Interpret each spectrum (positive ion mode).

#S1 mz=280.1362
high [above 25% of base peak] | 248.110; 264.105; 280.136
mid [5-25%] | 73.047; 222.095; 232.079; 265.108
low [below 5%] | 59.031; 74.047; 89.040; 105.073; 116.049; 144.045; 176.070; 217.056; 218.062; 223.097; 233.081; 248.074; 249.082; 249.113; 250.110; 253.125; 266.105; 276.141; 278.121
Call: Reads as iron adduct ion (FeC14H26NO+).

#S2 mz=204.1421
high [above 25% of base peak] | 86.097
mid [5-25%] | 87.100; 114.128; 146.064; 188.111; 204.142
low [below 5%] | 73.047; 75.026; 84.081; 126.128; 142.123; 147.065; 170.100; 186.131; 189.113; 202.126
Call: Tentative composition C10H22NOS+.
Annotated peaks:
204.142 C10H22NOS+ (precursor)
188.111 C9H18NOS+
146.064 C6H12NOS+
114.128 C7H16N+
86.097 C5H12N+

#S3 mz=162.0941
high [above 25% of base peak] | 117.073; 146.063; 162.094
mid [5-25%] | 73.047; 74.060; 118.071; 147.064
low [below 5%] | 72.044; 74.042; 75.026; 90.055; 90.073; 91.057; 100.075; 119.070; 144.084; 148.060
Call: Tentative composition C7H16NOS+.
Annotated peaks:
162.094 C7H16NOS+ (precursor)
146.063 C6H12NOS+
117.073 C6H13S+
75.026 C3H7S+
74.060 C3H8NO+

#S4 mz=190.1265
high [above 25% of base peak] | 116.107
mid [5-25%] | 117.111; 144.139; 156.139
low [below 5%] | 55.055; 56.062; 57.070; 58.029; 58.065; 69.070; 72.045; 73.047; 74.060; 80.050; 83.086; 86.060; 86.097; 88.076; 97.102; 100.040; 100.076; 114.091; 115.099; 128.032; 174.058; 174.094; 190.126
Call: Ion C9H20NOS+, likely [M+H]+ of C9H19NOS; structure open.
Annotated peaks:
190.126 C9H20NOS+ (precursor)
156.139 C9H18NO+
144.139 C8H18NO+
116.107 C6H14NO+
57.070 C4H9+

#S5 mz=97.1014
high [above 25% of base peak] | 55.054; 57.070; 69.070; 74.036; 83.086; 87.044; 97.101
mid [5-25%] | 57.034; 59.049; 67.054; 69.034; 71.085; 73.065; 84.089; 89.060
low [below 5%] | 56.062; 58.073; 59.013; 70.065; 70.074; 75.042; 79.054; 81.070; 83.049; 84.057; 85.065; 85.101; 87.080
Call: Tentative composition C7H13+.
Annotated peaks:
97.101 C7H13+ (precursor)
83.086 C6H11+
71.085 C5H11+
69.070 C5H9+
67.054 C5H7+
57.070 C4H9+
55.054 C4H7+

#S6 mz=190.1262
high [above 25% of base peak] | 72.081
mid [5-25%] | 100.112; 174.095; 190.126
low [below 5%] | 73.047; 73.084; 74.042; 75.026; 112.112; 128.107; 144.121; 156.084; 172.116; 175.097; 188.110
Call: Ion C9H20NOS+, likely [M+H]+ of C9H19NOS; structure open.
Annotated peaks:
190.126 C9H20NOS+ (precursor)
174.095 C8H16NOS+
100.112 C6H14N+
72.081 C4H10N+
Candidates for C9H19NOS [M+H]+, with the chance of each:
EPTC, CCCN(CCC)C(=O)SCC: 0.35
CSCCCNC(C)CC(C)=O (in silico): 0.05
something else: 0.60

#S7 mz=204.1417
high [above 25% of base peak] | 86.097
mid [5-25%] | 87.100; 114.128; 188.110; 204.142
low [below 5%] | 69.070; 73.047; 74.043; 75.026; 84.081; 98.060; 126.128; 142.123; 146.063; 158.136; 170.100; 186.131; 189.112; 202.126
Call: Ion C10H22NOS+, likely [M+H]+ of C10H21NOS; structure open.
Annotated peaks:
204.142 C10H22NOS+ (precursor)
188.110 C9H18NOS+
146.063 C6H12NOS+
114.128 C7H16N+
86.097 C5H12N+

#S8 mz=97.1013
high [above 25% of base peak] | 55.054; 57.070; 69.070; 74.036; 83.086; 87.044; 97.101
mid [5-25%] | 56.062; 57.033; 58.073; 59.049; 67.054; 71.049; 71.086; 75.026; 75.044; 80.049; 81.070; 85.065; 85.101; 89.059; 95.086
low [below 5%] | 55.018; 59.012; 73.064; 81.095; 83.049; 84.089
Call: Tentative composition C7H13+.
Annotated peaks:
97.101 C7H13+ (precursor)
83.086 C6H11+
81.070 C6H9+
71.086 C5H11+
69.070 C5H9+
67.054 C5H7+
57.070 C4H9+
55.054 C4H7+

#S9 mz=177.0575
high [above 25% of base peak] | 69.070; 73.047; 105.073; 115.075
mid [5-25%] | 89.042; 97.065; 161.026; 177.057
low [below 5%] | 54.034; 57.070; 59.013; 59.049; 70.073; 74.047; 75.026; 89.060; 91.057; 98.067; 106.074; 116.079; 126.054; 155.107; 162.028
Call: Likely siloxane background ion.

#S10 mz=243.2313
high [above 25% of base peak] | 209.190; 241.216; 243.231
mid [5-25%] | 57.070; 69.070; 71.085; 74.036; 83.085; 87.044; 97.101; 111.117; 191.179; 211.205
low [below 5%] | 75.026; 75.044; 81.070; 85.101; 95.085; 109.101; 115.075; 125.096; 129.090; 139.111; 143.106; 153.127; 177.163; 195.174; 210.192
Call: Ion C15H31O2+, likely [M+H]+ of C15H30O2; structure open.
Annotated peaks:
243.231 C15H31O2+ (precursor)
211.205 C14H27O+
209.190 C14H25O+
195.174 C13H23O+
191.179 C14H23+
177.163 C13H21+
143.106 C8H15O2+
129.090 C7H13O2+
125.096 C8H13O+
115.075 C6H11O2+
111.117 C8H15+
109.101 C8H13+
97.101 C7H13+
95.085 C7H11+
87.044 C4H7O2+
85.101 C6H13+
83.085 C6H11+
81.070 C6H9+
75.044 C3H7O2+
71.085 C5H11+
69.070 C5H9+
57.070 C4H9+
Candidates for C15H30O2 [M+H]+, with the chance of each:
Methyl tetradecanoate, CCCCCCCCCCCCCC(=O)OC: 0.10
something else: 0.90

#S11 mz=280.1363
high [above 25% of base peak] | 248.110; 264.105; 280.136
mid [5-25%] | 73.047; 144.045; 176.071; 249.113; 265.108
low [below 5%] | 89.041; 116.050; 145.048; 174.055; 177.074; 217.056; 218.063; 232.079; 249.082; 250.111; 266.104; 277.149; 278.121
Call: Reads as iron adduct ion (FeC14H26NO+).

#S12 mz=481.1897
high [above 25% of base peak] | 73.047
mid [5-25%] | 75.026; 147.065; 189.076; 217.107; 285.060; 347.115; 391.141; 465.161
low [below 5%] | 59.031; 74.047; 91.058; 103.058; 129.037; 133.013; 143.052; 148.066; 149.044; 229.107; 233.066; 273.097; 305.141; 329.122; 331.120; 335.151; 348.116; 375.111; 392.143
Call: Likely siloxane background ion.
